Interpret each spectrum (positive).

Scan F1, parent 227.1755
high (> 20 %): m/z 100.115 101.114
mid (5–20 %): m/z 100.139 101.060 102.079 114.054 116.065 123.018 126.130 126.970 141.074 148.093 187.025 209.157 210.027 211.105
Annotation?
Best ion formula, uncertain: C12H23N2O2+. This scan alone may not settle the call. Some main peaks are unassigned, so the spectrum may be mixed. tR 1.3 min.

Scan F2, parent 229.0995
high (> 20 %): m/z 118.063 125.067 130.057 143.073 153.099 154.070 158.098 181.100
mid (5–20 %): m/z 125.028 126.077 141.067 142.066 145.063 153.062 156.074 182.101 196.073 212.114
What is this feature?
Ion formula C10H17N2O2S+; adduct and structure open. This scan alone may not settle the call. tR 1.9 min.

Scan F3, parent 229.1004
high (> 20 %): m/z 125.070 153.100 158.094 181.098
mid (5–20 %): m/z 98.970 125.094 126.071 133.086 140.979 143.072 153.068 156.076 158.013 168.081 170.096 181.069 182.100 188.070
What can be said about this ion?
C10H17N2O2S+; most likely C10H16N2O2S as [M+H]+. No structure assigned. This scan alone may not settle the call. tR 1.9 min.
Assigned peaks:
- 181.098: C9H13N2O2+
- 153.068: C4H13N2O2S+
- 125.070: C6H9N2O+
Possible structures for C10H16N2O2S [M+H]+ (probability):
- cyclo(methionylpropyl), CSCCC1NC(=O)C2CCCN2C1=O: 0.37
- not listed: 0.63

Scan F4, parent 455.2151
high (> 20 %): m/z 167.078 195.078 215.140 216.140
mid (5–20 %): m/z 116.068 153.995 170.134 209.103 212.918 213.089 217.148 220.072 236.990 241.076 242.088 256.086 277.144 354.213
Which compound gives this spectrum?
C20H31N4O8+; most likely C20H30N4O8 as [M+H]+. No structure assigned. This scan alone may not settle the call. tR 2.2 min.
Assigned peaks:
- 242.088: C7H16NO8+
- 220.072: C10H10N3O3+
- 216.140: C14H18NO+
- 215.140: C10H19N2O3+
- 195.078: C9H11N2O3+
Possible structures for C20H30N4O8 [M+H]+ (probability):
- CC(C)C(NC(=O)C1CCCN1C(=O)C(CCC(=O)O)NC(=O)C1CCC(=O)N1)C(=O)O (in silico): 0.20
- not listed: 0.80

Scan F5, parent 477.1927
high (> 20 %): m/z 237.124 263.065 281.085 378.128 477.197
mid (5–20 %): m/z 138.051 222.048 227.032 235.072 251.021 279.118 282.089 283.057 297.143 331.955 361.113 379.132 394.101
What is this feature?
C20H30N4NaO8+; most likely C20H30N4O8 as [M+Na]+. No structure assigned. Another ion of the same compound would help confirm this. tR 2.3 min.
Assigned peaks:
- 477.197: C20H30N4NaO8+ (precursor)
- 281.085: C9H14N4NaO5+
- 222.048: C7H9N3NaO4+

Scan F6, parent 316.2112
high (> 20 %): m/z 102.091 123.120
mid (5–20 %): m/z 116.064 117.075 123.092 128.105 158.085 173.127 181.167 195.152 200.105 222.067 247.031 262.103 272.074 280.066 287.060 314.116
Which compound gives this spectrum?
Best ion formula, uncertain: C16H30NO5+. This scan alone may not settle the call. tR 2.3 min.
Assigned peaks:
- 102.091: C5H12NO+

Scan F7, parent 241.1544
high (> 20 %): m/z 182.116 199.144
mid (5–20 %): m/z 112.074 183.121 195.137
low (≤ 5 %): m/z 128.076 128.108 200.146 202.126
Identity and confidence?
C12H21N2O3+; most likely C12H20N2O3 as [M+H]+. No structure assigned. tR 2.3 min.
Assigned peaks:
- 199.144: C10H19N2O2+
- 182.116: C10H16NO2+

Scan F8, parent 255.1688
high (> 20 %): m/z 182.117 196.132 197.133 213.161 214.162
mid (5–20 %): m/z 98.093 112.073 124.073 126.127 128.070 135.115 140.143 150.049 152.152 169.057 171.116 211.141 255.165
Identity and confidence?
C13H23N2O3+; most likely C13H22N2O3 as [M+H]+. No structure assigned. tR 2.8 min.
Assigned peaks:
- 213.161: C11H21N2O2+
- 196.132: C11H18NO2+
- 182.117: C10H16NO2+
- 140.143: C9H18N+
- 128.070: C6H10NO2+
- 126.127: C8H16N+

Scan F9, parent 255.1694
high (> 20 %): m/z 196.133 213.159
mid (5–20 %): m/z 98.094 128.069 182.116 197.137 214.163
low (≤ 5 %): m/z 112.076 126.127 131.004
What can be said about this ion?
Neutral losses: C2H2O to 213.159. Candidate ion formulas, none certain: C13H23N2O3+ 0.17. tR 2.8 min.

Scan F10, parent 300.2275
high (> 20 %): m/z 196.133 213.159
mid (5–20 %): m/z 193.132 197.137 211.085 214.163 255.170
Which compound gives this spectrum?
Neutral losses: C2H7N to 255.170. Candidate ion formulas, none certain: C15H30N3O3+ 0.29. tR 2.8 min.

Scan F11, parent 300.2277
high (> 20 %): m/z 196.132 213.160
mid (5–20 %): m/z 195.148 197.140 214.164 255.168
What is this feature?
Candidate ion formulas, none certain: C15H30N3O3+ 0.45. tR 2.9 min.

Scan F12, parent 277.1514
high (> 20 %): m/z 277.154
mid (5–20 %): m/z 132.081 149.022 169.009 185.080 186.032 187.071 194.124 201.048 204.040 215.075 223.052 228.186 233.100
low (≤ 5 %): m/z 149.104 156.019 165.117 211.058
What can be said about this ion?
Ion formula C13H22N2NaO3+; adduct and structure open. Another ion of the same compound would help confirm this. tR 2.9 min.

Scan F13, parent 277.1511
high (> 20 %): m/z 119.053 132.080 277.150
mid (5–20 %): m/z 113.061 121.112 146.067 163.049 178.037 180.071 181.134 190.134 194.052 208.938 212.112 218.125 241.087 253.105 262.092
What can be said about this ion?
Ion formula C13H22N2NaO3+; adduct and structure open. Another ion of the same compound would help confirm this. tR 2.9 min.

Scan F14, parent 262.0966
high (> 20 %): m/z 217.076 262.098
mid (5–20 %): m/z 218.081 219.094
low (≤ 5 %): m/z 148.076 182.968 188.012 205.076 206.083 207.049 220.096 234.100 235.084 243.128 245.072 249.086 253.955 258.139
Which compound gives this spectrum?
C16H12N3O+; most likely C16H11N3O as [M+H]+. No structure assigned. tR 2.9 min.

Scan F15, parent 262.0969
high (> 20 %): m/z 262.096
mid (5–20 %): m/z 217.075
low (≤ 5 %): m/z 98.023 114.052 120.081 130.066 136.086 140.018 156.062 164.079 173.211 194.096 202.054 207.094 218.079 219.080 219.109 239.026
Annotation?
C16H12N3O+; most likely C16H11N3O as [M+H]+. No structure assigned. This scan alone may not settle the call. tR 2.9 min.
Assigned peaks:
- 262.096: C16H12N3O+ (precursor)
- 217.075: C15H9N2+
- 194.096: C14H12N+
- 130.066: C9H8N+

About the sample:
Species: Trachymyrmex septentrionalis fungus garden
Acquired on: maXis
Latitude and longitude as deposited: 34.92 N, 79.35 W
Material: fungus garden
Extract: dichloromethane-methanol 2:1
Method: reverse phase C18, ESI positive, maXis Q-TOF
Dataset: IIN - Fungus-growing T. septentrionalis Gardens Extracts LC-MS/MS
Keywords: Trachymyrmex septentrionalis, Fungus-growing ants
Repository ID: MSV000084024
